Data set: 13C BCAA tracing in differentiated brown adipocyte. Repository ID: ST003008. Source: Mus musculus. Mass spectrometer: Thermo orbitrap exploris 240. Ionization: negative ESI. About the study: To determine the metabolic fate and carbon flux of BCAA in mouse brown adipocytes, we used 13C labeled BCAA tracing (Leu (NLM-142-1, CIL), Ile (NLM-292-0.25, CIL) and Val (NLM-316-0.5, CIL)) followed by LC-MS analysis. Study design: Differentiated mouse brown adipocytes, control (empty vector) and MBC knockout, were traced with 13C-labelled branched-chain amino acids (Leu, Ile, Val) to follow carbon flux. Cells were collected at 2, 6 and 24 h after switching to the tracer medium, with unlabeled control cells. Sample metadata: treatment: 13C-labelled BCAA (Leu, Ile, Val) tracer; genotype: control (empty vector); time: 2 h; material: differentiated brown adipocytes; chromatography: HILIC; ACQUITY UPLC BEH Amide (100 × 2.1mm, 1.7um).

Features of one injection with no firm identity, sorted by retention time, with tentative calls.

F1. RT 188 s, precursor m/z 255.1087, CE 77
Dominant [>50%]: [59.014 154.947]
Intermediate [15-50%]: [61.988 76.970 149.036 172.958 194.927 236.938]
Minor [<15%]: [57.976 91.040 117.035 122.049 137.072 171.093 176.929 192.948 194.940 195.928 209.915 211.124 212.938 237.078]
Best ion formula, uncertain: C9H19O8-. A better scan would help confirm this. The spectrum may be mixed.

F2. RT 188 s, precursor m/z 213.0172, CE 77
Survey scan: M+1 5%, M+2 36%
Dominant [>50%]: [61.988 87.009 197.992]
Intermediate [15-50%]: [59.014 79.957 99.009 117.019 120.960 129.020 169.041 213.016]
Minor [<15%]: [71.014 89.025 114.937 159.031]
Best ion formula, uncertain: C6H10ClO6-.

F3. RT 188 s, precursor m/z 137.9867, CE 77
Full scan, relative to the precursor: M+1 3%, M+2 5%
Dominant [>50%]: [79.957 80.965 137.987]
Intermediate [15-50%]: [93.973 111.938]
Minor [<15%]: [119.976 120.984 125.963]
[M-H]- of C2H5NO4S; best candidate, uncertain: 2-nitrosoethanesulfonic acid, O=NCCS(=O)(=O)O. Likely class: Organic sulfonic acids and derivatives. Estimated probability 0.52.
Structure candidates for C2H5NO4S [M-H]-, most likely first: 2-nitrosoethanesulfonic acid, O=NCCS(=O)(=O)O (0.52); not listed (0.48)
Peak formulas, by exact mass: 80.965 HO3S- (loss of C2H3NO); 119.976 C2H2NO3S- (loss of H2O); 137.987 C2H4NO4S- (precursor)

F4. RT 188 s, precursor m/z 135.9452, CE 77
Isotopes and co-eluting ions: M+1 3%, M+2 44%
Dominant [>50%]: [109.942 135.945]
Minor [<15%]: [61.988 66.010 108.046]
Reads as inorganic or metal-containing ion. Estimated probability 0.80.

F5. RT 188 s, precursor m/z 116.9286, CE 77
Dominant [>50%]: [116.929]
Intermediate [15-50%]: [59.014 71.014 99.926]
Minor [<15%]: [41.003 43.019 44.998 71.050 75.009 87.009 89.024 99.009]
No confident match or formula. The spectrum may be mixed.

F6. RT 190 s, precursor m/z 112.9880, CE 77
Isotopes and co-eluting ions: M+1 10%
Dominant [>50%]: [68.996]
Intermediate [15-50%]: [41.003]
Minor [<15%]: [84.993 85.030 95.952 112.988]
C4HO4-; most likely C4H2O4 as [M-H]-. No structure assigned.

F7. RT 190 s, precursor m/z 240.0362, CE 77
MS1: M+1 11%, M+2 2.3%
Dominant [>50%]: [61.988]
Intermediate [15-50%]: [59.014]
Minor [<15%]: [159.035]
Best ion formula, uncertain: C6H10NO9-. Estimated probability 0.51.
Peak formulas, by exact mass: 59.014 C2H3O2- (loss of C4H7NO7)

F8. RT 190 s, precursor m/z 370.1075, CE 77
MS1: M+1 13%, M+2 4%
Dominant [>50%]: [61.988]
Best ion formula, uncertain: C15H20N3O6S-. A better scan would help confirm this. Estimated probability 0.76.

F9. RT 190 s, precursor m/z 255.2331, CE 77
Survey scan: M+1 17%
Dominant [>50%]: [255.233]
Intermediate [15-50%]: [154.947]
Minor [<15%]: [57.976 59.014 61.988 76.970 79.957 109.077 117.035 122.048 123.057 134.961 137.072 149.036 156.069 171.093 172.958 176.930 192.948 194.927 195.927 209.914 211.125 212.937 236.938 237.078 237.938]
Best ion formula, uncertain: C16H31O2-.

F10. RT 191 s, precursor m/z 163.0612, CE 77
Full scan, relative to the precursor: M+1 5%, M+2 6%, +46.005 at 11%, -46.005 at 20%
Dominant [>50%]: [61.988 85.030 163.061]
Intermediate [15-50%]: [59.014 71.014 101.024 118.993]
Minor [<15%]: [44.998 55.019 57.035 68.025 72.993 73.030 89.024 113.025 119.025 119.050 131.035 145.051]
Ion formula C6H11O5-; adduct and structure open. Estimated probability 1.00.
Peak formulas, by exact mass: 44.998 CHO2- (loss of C5H10O3); 55.019 C3H3O- (loss of C3H8O4); 57.035 C3H5O- (loss of C3H6O4); 59.014 C2H3O2- (loss of C4H8O3); 71.014 C3H3O2- (loss of C3H8O3); 72.993 C2HO3- (loss of C4H10O2); 73.030 C3H5O2- (loss of C3H6O3); 85.030 C4H5O2- (loss of C2H6O3); 89.024 C3H5O3- (loss of C3H6O2); 101.024 C4H5O3- (loss of C2H6O2); 113.025 C5H5O3- (loss of CH6O2); 131.035 C5H7O4- (loss of CH4O); 145.051 C6H9O4- (loss of H2O); 163.061 C6H11O5- (precursor)

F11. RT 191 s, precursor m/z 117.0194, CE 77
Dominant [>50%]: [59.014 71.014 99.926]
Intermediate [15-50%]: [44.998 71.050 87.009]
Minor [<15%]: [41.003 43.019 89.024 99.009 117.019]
Ion formula C4H5O4-; adduct and structure open. Estimated probability 0.99. The spectrum may be mixed.
Peak formulas, by exact mass: 41.003 C2HO- (loss of C2H4O3); 43.019 C2H3O- (loss of C2H2O3); 44.998 CHO2- (loss of C3H4O2); 59.014 C2H3O2- (loss of C2H2O2); 71.014 C3H3O2- (loss of CH2O2); 87.009 C3H3O3- (loss of CH2O); 89.024 C3H5O3- (loss of CO); 99.009 C4H3O3- (loss of H2O); 117.019 C4H5O4- (precursor)

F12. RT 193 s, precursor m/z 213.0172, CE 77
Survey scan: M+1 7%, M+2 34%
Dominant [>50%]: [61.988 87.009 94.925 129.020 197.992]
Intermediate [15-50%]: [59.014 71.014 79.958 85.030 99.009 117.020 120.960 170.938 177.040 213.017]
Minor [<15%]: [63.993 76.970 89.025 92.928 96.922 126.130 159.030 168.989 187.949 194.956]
Best ion formula, uncertain: C6H10ClO6-. Estimated probability 0.74.
Peak formulas, by exact mass: 59.014 C2H3O2- (loss of C4H7ClO4); 71.014 C3H3O2- (loss of C3H7ClO4); 85.030 C4H5O2- (loss of C2H5ClO4); 87.009 C3H3O3- (loss of C3H7ClO3); 89.025 C3H5O3- (loss of C3H5ClO3); 99.009 C4H3O3- (loss of C2H7ClO3); 117.020 C4H5O4- (loss of C2H5ClO2); 129.020 C5H5O4- (loss of CH5ClO2); 159.030 C6H7O5- (loss of H3ClO); 177.040 C6H9O6- (loss of HCl); 213.017 C6H10ClO6- (precursor)

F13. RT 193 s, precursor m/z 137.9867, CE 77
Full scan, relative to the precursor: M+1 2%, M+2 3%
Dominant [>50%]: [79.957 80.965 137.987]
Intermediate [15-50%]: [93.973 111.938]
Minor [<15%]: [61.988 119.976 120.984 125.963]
[M-H]- of C2H5NO4S; best candidate, uncertain: 2-nitrosoethanesulfonic acid, O=NCCS(=O)(=O)O. Likely class: Organic sulfonic acids and derivatives. Estimated probability 0.52.
Structure candidates for C2H5NO4S [M-H]-, most likely first: 2-nitrosoethanesulfonic acid, O=NCCS(=O)(=O)O (0.52); not listed (0.48)
Peak formulas, by exact mass: 80.965 HO3S- (loss of C2H3NO); 119.976 C2H2NO3S- (loss of H2O); 137.987 C2H4NO4S- (precursor)

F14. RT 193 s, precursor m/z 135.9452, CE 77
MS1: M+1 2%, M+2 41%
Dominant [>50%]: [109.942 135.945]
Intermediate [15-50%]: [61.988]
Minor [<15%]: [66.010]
Reads as inorganic or metal-containing ion. Estimated probability 0.80.

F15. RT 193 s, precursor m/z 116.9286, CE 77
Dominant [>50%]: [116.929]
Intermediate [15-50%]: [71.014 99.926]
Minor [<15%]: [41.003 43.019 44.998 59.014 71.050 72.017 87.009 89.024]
No confident match or formula. The spectrum may be mixed.

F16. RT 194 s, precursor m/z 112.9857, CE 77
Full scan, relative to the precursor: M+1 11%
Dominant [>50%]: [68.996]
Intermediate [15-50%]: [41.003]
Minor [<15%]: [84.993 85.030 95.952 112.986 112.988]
Losses from the precursor: CO2 to 68.996. Fragments with one fitting formula: 41.003 C2HO-.
